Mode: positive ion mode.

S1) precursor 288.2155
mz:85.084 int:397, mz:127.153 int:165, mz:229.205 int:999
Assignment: The ion is C15H30NO4+. A better scan would help confirm this. Eluted at 633 s.

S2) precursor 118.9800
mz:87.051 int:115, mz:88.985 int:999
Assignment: Reads as inorganic or metal-containing ion. A better scan would help confirm this. Eluted at 633 s.

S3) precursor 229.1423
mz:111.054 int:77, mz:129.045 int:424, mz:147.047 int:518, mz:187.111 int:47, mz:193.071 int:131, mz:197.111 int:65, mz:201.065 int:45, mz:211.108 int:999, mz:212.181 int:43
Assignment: Tentative composition C12H21O4+. A better scan would help confirm this. Some main peaks are unassigned, so the spectrum may be mixed. Eluted at 634 s.

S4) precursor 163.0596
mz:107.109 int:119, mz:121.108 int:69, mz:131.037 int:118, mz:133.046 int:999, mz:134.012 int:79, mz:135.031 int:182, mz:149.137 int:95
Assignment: Tentative composition C6H11O5+. A better scan would help confirm this. Eluted at 634 s.

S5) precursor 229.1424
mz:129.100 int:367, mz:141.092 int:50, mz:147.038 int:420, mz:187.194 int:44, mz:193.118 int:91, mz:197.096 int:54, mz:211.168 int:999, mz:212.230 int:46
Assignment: Tentative composition C12H21O4+. A better scan would help confirm this. Some main peaks are unassigned, so the spectrum may be mixed. Eluted at 633 s.

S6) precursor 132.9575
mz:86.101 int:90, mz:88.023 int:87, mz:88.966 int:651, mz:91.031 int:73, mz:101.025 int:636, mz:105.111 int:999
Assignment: Reads as inorganic or metal-containing ion. A better scan would help confirm this. Eluted at 634 s.

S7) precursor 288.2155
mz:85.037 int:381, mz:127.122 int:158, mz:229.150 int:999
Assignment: Tentative composition C15H30NO4+. A better scan would help confirm this. Some main peaks are unassigned, so the spectrum may be mixed. Eluted at 634 s.

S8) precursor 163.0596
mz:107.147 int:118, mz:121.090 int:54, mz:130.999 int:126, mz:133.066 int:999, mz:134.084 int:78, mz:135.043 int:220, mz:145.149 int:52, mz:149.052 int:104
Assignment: Tentative composition C6H11O5+. A better scan would help confirm this. Some main peaks are unassigned, so the spectrum may be mixed. Eluted at 633 s.

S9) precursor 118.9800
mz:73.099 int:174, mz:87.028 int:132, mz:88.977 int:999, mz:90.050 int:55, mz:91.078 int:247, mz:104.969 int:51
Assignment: Reads as inorganic or metal-containing ion. A better scan would help confirm this. Eluted at 635 s.

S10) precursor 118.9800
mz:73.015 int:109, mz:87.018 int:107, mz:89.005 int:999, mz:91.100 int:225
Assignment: Reads as inorganic or metal-containing ion. A better scan would help confirm this. Eluted at 634 s.

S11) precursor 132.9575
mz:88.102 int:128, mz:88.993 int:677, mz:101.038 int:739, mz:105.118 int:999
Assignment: Reads as inorganic or metal-containing ion. A better scan would help confirm this. Eluted at 633 s.

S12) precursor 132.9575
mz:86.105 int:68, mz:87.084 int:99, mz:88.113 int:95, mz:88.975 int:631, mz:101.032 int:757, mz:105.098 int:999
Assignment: Reads as inorganic or metal-containing ion. A better scan would help confirm this. Eluted at 635 s.

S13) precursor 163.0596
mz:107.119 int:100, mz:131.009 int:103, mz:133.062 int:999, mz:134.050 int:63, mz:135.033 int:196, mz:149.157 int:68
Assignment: Tentative composition C6H11O5+. A better scan would help confirm this. Some main peaks are unassigned, so the spectrum may be mixed. Eluted at 635 s.

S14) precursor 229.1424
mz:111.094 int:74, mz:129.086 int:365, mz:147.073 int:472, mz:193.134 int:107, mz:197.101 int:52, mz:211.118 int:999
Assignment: Tentative composition C12H21O4+. A better scan would help confirm this. Some main peaks are unassigned, so the spectrum may be mixed. Eluted at 632 s.

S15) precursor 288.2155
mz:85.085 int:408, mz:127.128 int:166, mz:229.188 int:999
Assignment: The ion is C15H30NO4+. A better scan would help confirm this. Some main peaks are unassigned, so the spectrum may be mixed. Eluted at 635 s.

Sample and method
Sample origin: Homo sapiens
MS platform: LTQ Orbitrap Velos (Thermo Scientific)
Material: maternal plasma
Study: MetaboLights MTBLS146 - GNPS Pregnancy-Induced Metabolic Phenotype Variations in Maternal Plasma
Keywords: Homo sapiens
